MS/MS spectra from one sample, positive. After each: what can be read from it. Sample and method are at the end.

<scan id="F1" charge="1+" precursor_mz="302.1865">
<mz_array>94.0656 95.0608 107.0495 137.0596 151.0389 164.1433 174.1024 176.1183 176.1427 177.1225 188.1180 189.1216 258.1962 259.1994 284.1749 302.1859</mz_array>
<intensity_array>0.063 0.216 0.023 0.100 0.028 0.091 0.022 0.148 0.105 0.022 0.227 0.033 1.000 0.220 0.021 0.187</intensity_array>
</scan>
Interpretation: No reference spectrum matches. Candidate ion formulas, none certain: C17H24N3O2+ (80% of fragment height). If right, neutral C17H23N3O2, [M+H]+. If C17H24N3O2+: fragments: 258.1962 C16H24N3+, 188.1180 C11H14N3+, 176.1427 C12H18N+, 176.1183 C10H14N3+, 164.1433 C11H18N+, 137.0596 C8H9O2+, 95.0608 C5H7N2+, 94.0656 C6H8N+. Losses from the precursor: CO2 to 258.1962. RT 3.3 min.

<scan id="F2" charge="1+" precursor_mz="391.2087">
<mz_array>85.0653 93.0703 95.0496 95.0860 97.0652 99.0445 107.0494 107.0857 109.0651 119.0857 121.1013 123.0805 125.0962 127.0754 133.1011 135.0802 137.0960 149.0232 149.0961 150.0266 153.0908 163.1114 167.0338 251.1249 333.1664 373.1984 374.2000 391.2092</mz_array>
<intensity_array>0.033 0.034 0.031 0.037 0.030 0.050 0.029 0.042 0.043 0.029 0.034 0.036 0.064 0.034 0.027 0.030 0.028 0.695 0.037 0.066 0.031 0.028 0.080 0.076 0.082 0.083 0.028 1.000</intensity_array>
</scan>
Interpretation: Tentative composition C20H32NaO6+. Estimated probability 0.67. RT 3.3 min.
Annotated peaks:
  m/z 85.0653 C5H9O+
  m/z 93.0703 C7H9+
  m/z 95.0496 C6H7O+
  m/z 95.0860 C7H11+
  m/z 97.0652 C6H9O+
  m/z 99.0445 C5H7O2+
  m/z 107.0494 C7H7O+
  m/z 107.0857 C8H11+
  m/z 109.0651 C7H9O+
  m/z 119.0857 C9H11+
  m/z 121.1013 C9H13+
  m/z 123.0805 C8H11O+
  m/z 127.0754 C7H11O2+
  m/z 135.0802 C9H11O+
  m/z 137.0960 C9H13O+
  m/z 149.0232 C8H5O3+
  m/z 149.0961 C10H13O+
  m/z 153.0908 C9H13O2+
  m/z 163.1114 C11H15O+
  m/z 167.0338 C8H7O4+
  m/z 251.1249 C12H20NaO4+
  m/z 333.1664 C17H26NaO5+ (C3H6O lost)
  m/z 373.1984 C20H30NaO5+ (H2O lost)
  m/z 391.2092 precursor

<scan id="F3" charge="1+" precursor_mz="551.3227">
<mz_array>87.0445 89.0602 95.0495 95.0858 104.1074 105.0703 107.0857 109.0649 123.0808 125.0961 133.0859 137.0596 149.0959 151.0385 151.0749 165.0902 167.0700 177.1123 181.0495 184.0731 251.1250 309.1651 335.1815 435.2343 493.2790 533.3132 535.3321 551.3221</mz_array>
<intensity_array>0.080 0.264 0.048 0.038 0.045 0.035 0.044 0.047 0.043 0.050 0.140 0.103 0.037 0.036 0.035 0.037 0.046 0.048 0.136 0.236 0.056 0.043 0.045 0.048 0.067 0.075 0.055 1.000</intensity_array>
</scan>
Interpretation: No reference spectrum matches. No confident formula. Losses from the precursor: H2O to 533.3132. Low-mass fragments fit 149.0959 C10H13O+, 133.0859 C6H13O3+, 123.0808 C8H11O+, 109.0649 C7H9O+, 107.0857 C8H11+, 105.0703 C8H9+, 104.1074 C5H14NO+, 95.0858 C7H11+, 95.0495 C6H7O+, 89.0602 C4H9O2+, 87.0445 C4H7O2+. RT 3.4 min.

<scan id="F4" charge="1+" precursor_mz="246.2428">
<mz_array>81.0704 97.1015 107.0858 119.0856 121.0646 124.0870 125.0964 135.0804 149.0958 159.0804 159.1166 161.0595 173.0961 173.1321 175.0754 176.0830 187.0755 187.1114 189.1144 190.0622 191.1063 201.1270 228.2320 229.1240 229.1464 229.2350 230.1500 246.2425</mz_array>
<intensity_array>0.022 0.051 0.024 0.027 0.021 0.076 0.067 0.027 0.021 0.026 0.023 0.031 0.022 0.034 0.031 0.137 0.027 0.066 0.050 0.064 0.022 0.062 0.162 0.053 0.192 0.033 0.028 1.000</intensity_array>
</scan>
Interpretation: Tentative composition C14H32NO2+. RT 3.2 min.

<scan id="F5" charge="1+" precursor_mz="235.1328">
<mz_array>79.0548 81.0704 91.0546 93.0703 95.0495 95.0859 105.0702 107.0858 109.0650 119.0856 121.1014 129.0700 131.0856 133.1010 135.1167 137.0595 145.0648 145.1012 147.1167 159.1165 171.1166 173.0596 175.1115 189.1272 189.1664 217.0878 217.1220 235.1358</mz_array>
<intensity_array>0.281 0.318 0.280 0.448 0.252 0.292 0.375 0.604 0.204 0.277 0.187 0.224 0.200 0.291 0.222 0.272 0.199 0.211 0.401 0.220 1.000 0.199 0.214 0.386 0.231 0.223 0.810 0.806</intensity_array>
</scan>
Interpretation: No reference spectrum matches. No confident formula. Losses from the precursor: H2O to 217.1220, CH2O2 to 189.1272, C2H4O2 to 175.1115, CH2O2 + H2O to 171.1166. Low-mass fragments fit 171.1166 C13H15+, 159.1165 C12H15+, 147.1167 C11H15+, 145.1012 C11H13+, 135.1167 C10H15+, 133.1010 C10H13+, 131.0856 C10H11+, 129.0700 C10H9+, 121.1014 C9H13+, 119.0856 C9H11+, 109.0650 C7H9O+, 107.0858 C8H11+, 105.0702 C8H9+, 95.0859 C7H11+, 95.0495 C6H7O+, 93.0703 C7H9+, 91.0546 C7H7+, 81.0704 C6H9+, 79.0548 C6H7+. RT 3.4 min.

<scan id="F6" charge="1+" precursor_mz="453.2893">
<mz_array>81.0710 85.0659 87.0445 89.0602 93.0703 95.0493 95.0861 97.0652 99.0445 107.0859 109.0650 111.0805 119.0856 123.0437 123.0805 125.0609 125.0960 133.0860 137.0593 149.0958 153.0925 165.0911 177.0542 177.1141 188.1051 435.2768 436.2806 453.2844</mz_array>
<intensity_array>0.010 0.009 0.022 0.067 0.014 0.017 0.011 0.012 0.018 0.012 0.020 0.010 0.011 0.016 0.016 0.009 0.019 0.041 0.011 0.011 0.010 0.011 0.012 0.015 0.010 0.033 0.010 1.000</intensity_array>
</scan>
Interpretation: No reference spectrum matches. No confident formula. Low-mass fragments fit 149.0958 C10H13O+, 133.0860 C6H13O3+, 123.0805 C8H11O+, 123.0437 C7H7O2+, 119.0856 C9H11+, 111.0805 C7H11O+, 109.0650 C7H9O+, 107.0859 C8H11+, 99.0445 C5H7O2+, 97.0652 C6H9O+, 95.0861 C7H11+, 95.0493 C6H7O+, 93.0703 C7H9+, 89.0602 C4H9O2+, 87.0445 C4H7O2+. RT 3.1 min.

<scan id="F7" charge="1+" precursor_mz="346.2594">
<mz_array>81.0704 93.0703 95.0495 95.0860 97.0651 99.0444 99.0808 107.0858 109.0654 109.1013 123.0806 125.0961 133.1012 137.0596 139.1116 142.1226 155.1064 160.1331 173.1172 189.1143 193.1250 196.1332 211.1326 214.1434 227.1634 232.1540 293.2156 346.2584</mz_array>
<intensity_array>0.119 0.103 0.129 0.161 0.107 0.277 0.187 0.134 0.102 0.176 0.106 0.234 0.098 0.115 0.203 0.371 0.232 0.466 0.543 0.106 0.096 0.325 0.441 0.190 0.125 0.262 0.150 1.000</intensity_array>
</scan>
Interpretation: Likely formula C18H35NO5 ([M+H]+, ion C18H36NO5+). Estimated probability 0.85. RT 3.2 min.
Annotated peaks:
  m/z 81.0704 C6H9+
  m/z 93.0703 C7H9+
  m/z 95.0495 C6H7O+
  m/z 95.0860 C7H11+
  m/z 97.0651 C6H9O+
  m/z 99.0444 C5H7O2+
  m/z 99.0808 C6H11O+
  m/z 107.0858 C8H11+
  m/z 109.0654 C7H9O+
  m/z 109.1013 C8H13+
  m/z 123.0806 C8H11O+
  m/z 133.1012 C10H13+
  m/z 137.0596 C8H9O2+
  m/z 139.1116 C9H15O+
  m/z 142.1226 C8H16NO+
  m/z 155.1064 C9H15O2+
  m/z 160.1331 C8H18NO2+
  m/z 173.1172 C9H17O3+
  m/z 189.1143 C12H15NO+•
  m/z 214.1434 C11H20NO3+
  m/z 227.1634 C13H23O3+
  m/z 232.1540 C11H22NO4+
  m/z 346.2584 precursor

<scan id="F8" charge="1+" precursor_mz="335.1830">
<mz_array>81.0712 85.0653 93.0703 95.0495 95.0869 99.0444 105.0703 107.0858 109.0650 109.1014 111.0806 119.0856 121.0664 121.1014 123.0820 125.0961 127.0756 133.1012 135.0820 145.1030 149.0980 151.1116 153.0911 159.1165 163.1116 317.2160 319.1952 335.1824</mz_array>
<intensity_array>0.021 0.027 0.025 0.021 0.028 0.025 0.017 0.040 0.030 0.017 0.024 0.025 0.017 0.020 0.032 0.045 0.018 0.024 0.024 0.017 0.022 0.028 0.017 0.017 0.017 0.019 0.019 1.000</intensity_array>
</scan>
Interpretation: Likely formula C17H28O5 ([M+Na]+, ion C17H28NaO5+). Another ion of the same compound would help confirm this. Estimated probability 0.74. RT 3.5 min.
Annotated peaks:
  m/z 85.0653 C5H9O+
  m/z 93.0703 C7H9+
  m/z 95.0495 C6H7O+
  m/z 99.0444 C5H7O2+
  m/z 105.0703 C8H9+
  m/z 107.0858 C8H11+
  m/z 109.0650 C7H9O+
  m/z 109.1014 C8H13+
  m/z 111.0806 C7H11O+
  m/z 119.0856 C9H11+
  m/z 121.1014 C9H13+
  m/z 127.0756 C7H11O2+
  m/z 133.1012 C10H13+
  m/z 151.1116 C10H15O+
  m/z 153.0911 C9H13O2+
  m/z 159.1165 C12H15+
  m/z 163.1116 C11H15O+
  m/z 335.1824 precursor

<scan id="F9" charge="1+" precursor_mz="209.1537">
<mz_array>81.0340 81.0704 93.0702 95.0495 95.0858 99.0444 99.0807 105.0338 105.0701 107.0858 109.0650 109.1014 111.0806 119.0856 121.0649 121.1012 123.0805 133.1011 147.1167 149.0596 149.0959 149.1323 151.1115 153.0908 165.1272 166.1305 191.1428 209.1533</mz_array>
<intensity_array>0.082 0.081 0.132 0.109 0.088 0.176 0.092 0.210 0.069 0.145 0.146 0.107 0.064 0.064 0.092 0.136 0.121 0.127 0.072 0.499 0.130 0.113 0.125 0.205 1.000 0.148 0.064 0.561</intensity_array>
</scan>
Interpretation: Likely formula C13H20O2 ([M+H]+, ion C13H21O2+). Estimated probability 0.86. RT 3.1 min.
Annotated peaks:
  m/z 81.0340 C5H5O+
  m/z 81.0704 C6H9+
  m/z 93.0702 C7H9+
  m/z 95.0495 C6H7O+
  m/z 95.0858 C7H11+
  m/z 99.0444 C5H7O2+
  m/z 99.0807 C6H11O+
  m/z 105.0338 C7H5O+
  m/z 105.0701 C8H9+
  m/z 107.0858 C8H11+
  m/z 109.0650 C7H9O+
  m/z 109.1014 C8H13+
  m/z 111.0806 C7H11O+ (C6H10O lost)
  m/z 119.0856 C9H11+ (C4H10O2 lost)
  m/z 121.0649 C8H9O+ (C5H12O lost)
  m/z 121.1012 C9H13+ (C4H8O2 lost)
  m/z 123.0805 C8H11O+ (C5H10O lost)
  m/z 133.1011 C10H13+ (C3H8O2 lost)
  m/z 147.1167 C11H15+ (C2H6O2 lost)
  m/z 149.0959 C10H13O+ (C3H8O lost)
  m/z 149.1323 C11H17+ (C2H4O2 lost)
  m/z 151.1115 C10H15O+ (C3H6O lost)
  m/z 153.0908 C9H13O2+ (C4H8 lost)
  m/z 165.1272 C11H17O+ (C2H4O lost)
  m/z 191.1428 C13H19O+ (H2O lost)
  m/z 209.1533 precursor

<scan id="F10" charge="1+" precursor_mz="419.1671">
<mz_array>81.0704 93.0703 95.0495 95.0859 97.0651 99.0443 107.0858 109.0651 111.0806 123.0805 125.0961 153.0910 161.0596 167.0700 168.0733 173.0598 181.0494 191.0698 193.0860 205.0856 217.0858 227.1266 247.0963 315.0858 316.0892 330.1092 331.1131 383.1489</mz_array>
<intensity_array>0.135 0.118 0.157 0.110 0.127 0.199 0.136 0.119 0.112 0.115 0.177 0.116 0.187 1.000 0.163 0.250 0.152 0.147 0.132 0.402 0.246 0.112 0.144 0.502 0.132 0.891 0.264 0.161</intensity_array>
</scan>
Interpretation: Tentatively syringaresinol, COc1cc(C2OCC3C(c4cc(OC)c(O)c(OC)c4)OCC23)cc(OC)c1O (C22H26O8, [M+H]+). Estimated probability 0.58. RT 3.4 min.
Annotated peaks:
  m/z 81.0704 C6H9+
  m/z 93.0703 C7H9+
  m/z 95.0495 C6H7O+
  m/z 95.0859 C7H11+
  m/z 97.0651 C6H9O+
  m/z 99.0443 C5H7O2+
  m/z 107.0858 C8H11+
  m/z 109.0651 C7H9O+
  m/z 111.0806 C7H11O+
  m/z 123.0805 C8H11O+
  m/z 153.0910 C9H13O2+
  m/z 161.0596 C10H9O2+
  m/z 167.0700 C9H11O3+
  m/z 173.0598 C11H9O2+
  m/z 181.0494 C9H9O4+
  m/z 191.0698 C11H11O3+
  m/z 193.0860 C11H13O3+
  m/z 205.0856 C12H13O3+
  m/z 217.0858 C13H13O3+
  m/z 247.0963 C14H15O4+
  m/z 315.0858 C17H15O6+
  m/z 330.1092 C18H18O6+•
  m/z 383.1489 C22H23O6+ (2 H2O lost)
Structure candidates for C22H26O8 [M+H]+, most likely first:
  syringaresinol, COc1cc(C2OCC3C(c4cc(OC)c(O)c(OC)c4)OCC23)cc(OC)c1O, p=58%
  COc1cc(O)cc(OC)c1C1OCC2C(c3c(OC)cc(O)cc3OC)OCC12, p=3%
  none of these, p=39%

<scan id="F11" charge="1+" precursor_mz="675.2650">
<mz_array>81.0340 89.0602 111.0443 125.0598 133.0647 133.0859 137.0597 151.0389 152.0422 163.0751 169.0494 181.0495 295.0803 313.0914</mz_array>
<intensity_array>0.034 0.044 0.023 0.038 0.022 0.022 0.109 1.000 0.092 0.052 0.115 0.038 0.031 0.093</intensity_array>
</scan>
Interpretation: Tentatively COc1cc(CC(CO)C(CO)Cc2ccc(OC3OC(COC(=O)c4ccc(O)c(OC)c4)C(O)C(O)C3O)c(OC)c2)ccc1O or a related isomer (C34H42O14, [M+H]+). Likely class: Lignan glycosides. Estimated probability 0.52. RT 3.2 min.
Annotated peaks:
  m/z 89.0602 C4H9O2+
  m/z 137.0597 C8H9O2+
  m/z 151.0389 C8H7O3+
  m/z 163.0751 C10H11O2+
  m/z 169.0494 C8H9O4+
  m/z 313.0914 C14H17O8+
Structure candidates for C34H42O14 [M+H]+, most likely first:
  COc1cc(CC(CO)C(CO)Cc2ccc(OC3OC(COC(=O)c4ccc(O)c(OC)c4)C(O)C(O)C3O)c(OC)c2)ccc1O, p=41%
  none of these, p=59%

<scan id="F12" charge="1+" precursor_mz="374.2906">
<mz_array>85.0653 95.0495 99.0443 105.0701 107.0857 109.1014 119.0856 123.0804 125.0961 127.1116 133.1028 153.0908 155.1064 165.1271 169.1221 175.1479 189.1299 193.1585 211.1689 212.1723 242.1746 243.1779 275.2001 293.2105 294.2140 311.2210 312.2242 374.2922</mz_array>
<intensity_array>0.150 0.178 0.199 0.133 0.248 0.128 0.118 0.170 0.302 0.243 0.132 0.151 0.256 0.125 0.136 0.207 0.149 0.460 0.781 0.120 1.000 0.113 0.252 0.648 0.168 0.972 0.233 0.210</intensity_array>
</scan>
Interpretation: Tentative composition C20H40NO5+. Estimated probability 0.75. RT 3.4 min.
Annotated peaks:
  m/z 85.0653 C5H9O+
  m/z 95.0495 C6H7O+
  m/z 99.0443 C5H7O2+
  m/z 105.0701 C8H9+
  m/z 107.0857 C8H11+
  m/z 109.1014 C8H13+
  m/z 119.0856 C9H11+
  m/z 123.0804 C8H11O+
  m/z 127.1116 C8H15O+
  m/z 153.0908 C9H13O2+
  m/z 155.1064 C9H15O2+
  m/z 165.1271 C11H17O+
  m/z 169.1221 C10H17O2+
  m/z 175.1479 C13H19+
  m/z 193.1585 C13H21O+
  m/z 211.1689 C13H23O2+
  m/z 242.1746 C13H24NO3+
  m/z 275.2001 C18H27O2+ (C2H13NO3 lost)
  m/z 293.2105 C18H29O3+ (C2H11NO2 lost)
  m/z 311.2210 C18H31O4+ (C2H9NO lost)
  m/z 374.2922 precursor

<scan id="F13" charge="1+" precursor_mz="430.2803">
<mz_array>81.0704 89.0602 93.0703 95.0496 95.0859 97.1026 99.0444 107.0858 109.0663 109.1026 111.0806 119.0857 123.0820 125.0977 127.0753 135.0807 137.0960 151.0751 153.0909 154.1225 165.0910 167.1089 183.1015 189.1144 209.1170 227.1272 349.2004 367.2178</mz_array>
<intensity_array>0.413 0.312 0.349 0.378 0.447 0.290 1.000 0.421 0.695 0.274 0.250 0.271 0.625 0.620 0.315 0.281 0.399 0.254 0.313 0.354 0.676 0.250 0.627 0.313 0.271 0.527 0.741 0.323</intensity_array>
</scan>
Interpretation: Tentative composition C22H40NO7+. This scan alone may not settle the call. Estimated probability 0.84. RT 3.4 min.
Annotated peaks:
  m/z 81.0704 C6H9+
  m/z 89.0602 C4H9O2+
  m/z 93.0703 C7H9+
  m/z 95.0496 C6H7O+
  m/z 95.0859 C7H11+
  m/z 99.0444 C5H7O2+
  m/z 107.0858 C8H11+
  m/z 111.0806 C7H11O+
  m/z 119.0857 C9H11+
  m/z 127.0753 C7H11O2+
  m/z 135.0807 C9H11O+
  m/z 137.0960 C9H13O+
  m/z 151.0751 C9H11O2+
  m/z 153.0909 C9H13O2+
  m/z 154.1225 C9H16NO+
  m/z 165.0910 C10H13O2+
  m/z 183.1015 C10H15O3+
  m/z 189.1144 C12H15NO+•
  m/z 209.1170 C12H17O3+
  m/z 227.1272 C12H19O4+
  m/z 349.2004 C20H29O5+ (C2H11NO2 lost)

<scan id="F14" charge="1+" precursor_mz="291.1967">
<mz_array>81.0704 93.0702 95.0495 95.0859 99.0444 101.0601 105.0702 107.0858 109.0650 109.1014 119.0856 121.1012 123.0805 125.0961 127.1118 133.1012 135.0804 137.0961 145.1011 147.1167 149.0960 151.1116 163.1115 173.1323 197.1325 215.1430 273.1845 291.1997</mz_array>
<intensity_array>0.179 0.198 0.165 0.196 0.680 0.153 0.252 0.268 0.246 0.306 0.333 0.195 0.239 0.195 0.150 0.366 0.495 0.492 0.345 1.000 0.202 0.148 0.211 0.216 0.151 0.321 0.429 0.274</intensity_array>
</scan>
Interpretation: Likely formula C18H26O3 ([M+H]+, ion C18H27O3+). Estimated probability 0.81. RT 3.2 min.
Annotated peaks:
  m/z 81.0704 C6H9+
  m/z 93.0702 C7H9+
  m/z 95.0495 C6H7O+
  m/z 95.0859 C7H11+
  m/z 99.0444 C5H7O2+
  m/z 101.0601 C5H9O2+
  m/z 105.0702 C8H9+
  m/z 107.0858 C8H11+
  m/z 109.0650 C7H9O+
  m/z 109.1014 C8H13+
  m/z 119.0856 C9H11+
  m/z 121.1012 C9H13+
  m/z 123.0805 C8H11O+
  m/z 127.1118 C8H15O+
  m/z 133.1012 C10H13+
  m/z 135.0804 C9H11O+
  m/z 137.0961 C9H13O+
  m/z 145.1011 C11H13+
  m/z 147.1167 C11H15+
  m/z 149.0960 C10H13O+
  m/z 151.1116 C10H15O+
  m/z 163.1115 C11H15O+
  m/z 173.1323 C13H17+
  m/z 197.1325 C15H17+ (C3H10O3 lost)
  m/z 215.1430 C15H19O+ (C3H8O2 lost)
  m/z 273.1845 C18H25O2+ (H2O lost)

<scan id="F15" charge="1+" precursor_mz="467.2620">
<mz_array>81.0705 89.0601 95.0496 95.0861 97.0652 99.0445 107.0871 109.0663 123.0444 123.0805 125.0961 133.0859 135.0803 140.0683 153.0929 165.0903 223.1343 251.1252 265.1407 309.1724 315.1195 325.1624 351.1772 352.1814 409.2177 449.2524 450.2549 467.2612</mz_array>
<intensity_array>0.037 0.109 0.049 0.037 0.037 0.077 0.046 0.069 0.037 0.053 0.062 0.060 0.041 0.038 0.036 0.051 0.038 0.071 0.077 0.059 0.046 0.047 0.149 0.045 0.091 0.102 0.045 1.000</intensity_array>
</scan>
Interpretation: Likely formula C23H40O8 ([M+Na]+, ion C23H40NaO8+). This scan alone may not settle the call. Estimated probability 0.73. RT 3.3 min.
Annotated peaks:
  m/z 81.0705 C6H9+
  m/z 89.0601 C4H9O2+
  m/z 95.0496 C6H7O+
  m/z 95.0861 C7H11+
  m/z 97.0652 C6H9O+
  m/z 99.0445 C5H7O2+
  m/z 123.0444 C7H7O2+
  m/z 123.0805 C8H11O+
  m/z 133.0859 C6H13O3+
  m/z 135.0803 C9H11O+
  m/z 165.0903 C10H13O2+
  m/z 251.1252 C12H20NaO4+
  m/z 265.1407 C13H22NaO4+
  m/z 325.1624 C15H26NaO6+
  m/z 351.1772 C17H28NaO6+
  m/z 449.2524 C23H38NaO7+ (H2O lost)
  m/z 467.2612 precursor

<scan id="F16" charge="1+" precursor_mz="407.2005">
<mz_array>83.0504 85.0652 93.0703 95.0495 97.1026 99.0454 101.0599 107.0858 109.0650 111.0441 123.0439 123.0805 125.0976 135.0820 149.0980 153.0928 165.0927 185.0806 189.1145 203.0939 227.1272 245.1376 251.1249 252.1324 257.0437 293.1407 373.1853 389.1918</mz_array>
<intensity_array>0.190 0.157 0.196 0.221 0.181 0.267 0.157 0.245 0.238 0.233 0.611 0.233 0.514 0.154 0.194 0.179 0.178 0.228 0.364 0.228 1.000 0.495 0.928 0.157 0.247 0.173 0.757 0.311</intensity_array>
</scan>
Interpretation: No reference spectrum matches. No confident formula. Low-mass fragments fit 123.0805 C8H11O+, 123.0439 C7H7O2+, 111.0441 C6H7O2+, 109.0650 C7H9O+, 107.0858 C8H11+, 101.0599 C5H9O2+, 95.0495 C6H7O+, 93.0703 C7H9+, 85.0652 C5H9O+. RT 3.4 min.

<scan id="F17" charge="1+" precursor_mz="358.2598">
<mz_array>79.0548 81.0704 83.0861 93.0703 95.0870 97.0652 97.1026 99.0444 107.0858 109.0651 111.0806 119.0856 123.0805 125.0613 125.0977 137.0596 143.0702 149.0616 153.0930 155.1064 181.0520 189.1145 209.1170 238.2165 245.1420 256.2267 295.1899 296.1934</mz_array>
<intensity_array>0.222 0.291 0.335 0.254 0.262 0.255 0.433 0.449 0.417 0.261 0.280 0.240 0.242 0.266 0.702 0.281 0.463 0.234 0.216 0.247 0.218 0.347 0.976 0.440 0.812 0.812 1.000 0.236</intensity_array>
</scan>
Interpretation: Tentative composition C19H36NO5+. This scan alone may not settle the call. Estimated probability 0.75. RT 3.4 min.
Annotated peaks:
  m/z 79.0548 C6H7+
  m/z 81.0704 C6H9+
  m/z 83.0861 C6H11+
  m/z 93.0703 C7H9+
  m/z 97.0652 C6H9O+
  m/z 99.0444 C5H7O2+
  m/z 107.0858 C8H11+
  m/z 109.0651 C7H9O+
  m/z 111.0806 C7H11O+
  m/z 119.0856 C9H11+
  m/z 123.0805 C8H11O+
  m/z 137.0596 C8H9O2+
  m/z 143.0702 C7H11O3+
  m/z 155.1064 C9H15O2+
  m/z 189.1145 C12H15NO+•
  m/z 238.2165 C15H28NO+
  m/z 256.2267 C15H30NO2+
  m/z 295.1899 C17H27O4+ (C2H9NO lost)

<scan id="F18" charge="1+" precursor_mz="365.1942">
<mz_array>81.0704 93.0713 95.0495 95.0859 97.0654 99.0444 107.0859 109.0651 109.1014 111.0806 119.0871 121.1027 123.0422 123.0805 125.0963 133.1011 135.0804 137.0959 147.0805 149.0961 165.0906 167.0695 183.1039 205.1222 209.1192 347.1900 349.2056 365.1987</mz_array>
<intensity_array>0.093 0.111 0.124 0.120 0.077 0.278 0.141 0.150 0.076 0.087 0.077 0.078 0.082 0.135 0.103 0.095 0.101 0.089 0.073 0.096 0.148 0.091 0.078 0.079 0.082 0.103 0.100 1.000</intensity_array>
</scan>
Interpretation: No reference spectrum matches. Candidate ion formulas, none certain: C20H29O6+ (77% of fragment height). Low-mass fragments fit 149.0961 C10H13O+, 137.0959 C9H13O+, 135.0804 C9H11O+, 133.1011 C10H13+, 123.0805 C8H11O+, 111.0806 C7H11O+, 109.1014 C8H13+, 109.0651 C7H9O+, 107.0859 C8H11+, 99.0444 C5H7O2+, 97.0654 C6H9O+, 95.0859 C7H11+, 95.0495 C6H7O+, 81.0704 C6H9+. RT 3.5 min.

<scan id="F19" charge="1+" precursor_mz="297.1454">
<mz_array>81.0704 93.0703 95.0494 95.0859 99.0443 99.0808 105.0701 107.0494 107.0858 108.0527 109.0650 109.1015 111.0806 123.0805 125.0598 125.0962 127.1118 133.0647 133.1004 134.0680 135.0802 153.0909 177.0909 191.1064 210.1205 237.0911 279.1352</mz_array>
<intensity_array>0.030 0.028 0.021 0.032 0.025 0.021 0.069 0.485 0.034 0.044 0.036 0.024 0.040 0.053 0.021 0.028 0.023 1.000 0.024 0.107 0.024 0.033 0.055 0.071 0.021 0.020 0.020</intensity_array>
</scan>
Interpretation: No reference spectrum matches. Candidate ion formulas, none certain: C12H26O6P+ (87% of fragment height); C17H22NaO3+ (87% of fragment height). If right, neutral C12H25O6P, [M+H]+. If C12H26O6P+: main product ions: 191.1064 C12H15O2+, 177.0909 C11H13O2+, 133.0647 C9H9O+, 123.0805 C8H11O+, 111.0806 C7H11O+, 107.0494 C7H7O+, 105.0701 C8H9+. RT 3.4 min.

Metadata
Source given for the study: environmental samples
Acquired on: Q Exactive
Extract: 50% ethanol swab
Setting: roommates apartment
Material: surface swab
Dataset: MS Human Habitat Group 4
